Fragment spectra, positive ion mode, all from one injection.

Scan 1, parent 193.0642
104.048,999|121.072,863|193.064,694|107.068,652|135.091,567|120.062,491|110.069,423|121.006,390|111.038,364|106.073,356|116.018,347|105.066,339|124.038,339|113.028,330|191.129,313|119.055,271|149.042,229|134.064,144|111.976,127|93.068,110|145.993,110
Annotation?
Low-mass fragments fit 107.068 C4H11O3+. Candidate ion formulas, none certain: C6H13N2O3S+ (60% of fragment height). It comes off at 3.2 min.

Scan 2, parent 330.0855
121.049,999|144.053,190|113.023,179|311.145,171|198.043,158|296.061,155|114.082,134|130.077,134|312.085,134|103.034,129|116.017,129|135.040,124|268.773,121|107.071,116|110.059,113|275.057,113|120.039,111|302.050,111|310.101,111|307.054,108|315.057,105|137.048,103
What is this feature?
Mass differences fit C2H4 to 302.050, C5H8O4 to 198.043. It comes off at 3.6 min.

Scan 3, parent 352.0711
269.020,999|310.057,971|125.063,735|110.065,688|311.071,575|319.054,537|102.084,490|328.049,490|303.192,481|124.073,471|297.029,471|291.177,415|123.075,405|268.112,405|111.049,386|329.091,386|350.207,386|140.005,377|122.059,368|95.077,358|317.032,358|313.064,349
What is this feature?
Mass differences fit H2O + NH3 to 317.032, C2H2O to 310.057. It comes off at 3.7 min.

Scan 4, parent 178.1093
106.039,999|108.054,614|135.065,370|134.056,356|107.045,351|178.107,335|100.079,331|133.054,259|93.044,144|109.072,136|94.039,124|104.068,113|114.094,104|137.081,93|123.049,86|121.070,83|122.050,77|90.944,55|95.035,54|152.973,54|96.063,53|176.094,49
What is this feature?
C8H12N5+; most likely C8H11N5 as [M+H]+. No structure assigned. Estimated probability 0.83. It comes off at 4.0 min.
Structure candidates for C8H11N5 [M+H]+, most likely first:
- 0.08 CN(C)c1ncc2c(ncn2C)n1 (in silico)
- 0.04 N,3,9-trimethylpurin-6-imine, CN=c1ncn(C)c2c1ncn2C (in silico)
- 0.88 not listed
Peak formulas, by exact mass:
- 93.044 = C5H5N2+ (loss of C3H7N3)
- 94.039 = C4H4N3+ (loss of C4H8N2)
- 106.039 = C5H4N3+ (loss of C3H8N2)
- 108.054 = C5H6N3+ (loss of C3H6N2)
- 135.065 = C6H7N4+ (loss of C2H5N)
- 137.081 = C6H9N4+ (loss of C2H3N)
- 178.107 = C8H12N5+ (precursor)

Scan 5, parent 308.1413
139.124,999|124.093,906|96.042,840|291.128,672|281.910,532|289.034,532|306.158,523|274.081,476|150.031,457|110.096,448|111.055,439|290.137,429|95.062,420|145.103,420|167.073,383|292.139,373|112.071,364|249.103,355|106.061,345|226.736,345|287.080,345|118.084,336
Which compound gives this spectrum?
Low-mass fragments fit 139.124 C8H15N2+, 118.084 C5H12NO2+. It comes off at 4.2 min.

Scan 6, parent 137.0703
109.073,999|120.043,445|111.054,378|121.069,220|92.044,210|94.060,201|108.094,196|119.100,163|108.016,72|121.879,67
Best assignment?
Tentative composition C7H9N2O+. It comes off at 4.4 min.

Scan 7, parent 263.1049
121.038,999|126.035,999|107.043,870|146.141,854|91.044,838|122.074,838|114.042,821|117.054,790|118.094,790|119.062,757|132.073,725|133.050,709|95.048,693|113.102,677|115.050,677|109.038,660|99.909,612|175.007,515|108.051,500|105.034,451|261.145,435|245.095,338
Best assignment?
Mass differences fit H2O to 245.095. Low-mass fragments fit 146.141 C5H16N5+. Candidate ion formulas, none certain: C10H19N2O4S+ (85% of fragment height). It comes off at 4.4 min.

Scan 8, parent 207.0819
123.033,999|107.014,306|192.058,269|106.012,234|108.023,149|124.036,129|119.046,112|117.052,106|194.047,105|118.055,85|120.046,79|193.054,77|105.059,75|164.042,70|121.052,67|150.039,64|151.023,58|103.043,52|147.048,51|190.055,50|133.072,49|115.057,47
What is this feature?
Low-mass fragments fit 117.052 C5H9O3+. Candidate ion formulas, none certain: C7H15N2O3S+ (62% of fragment height). It comes off at 4.5 min.

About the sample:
Organism or sample type: Bacteria (unidentified marine isolate)
Instrument: micrOTOF-Q II
Medium: A1 liquid medium
Material: bacterial culture extract
Insecticidal activity class: C
Extract: ethyl acetate
Method: C18 reverse phase, ESI positive, micrOTOF-Q II
Dataset: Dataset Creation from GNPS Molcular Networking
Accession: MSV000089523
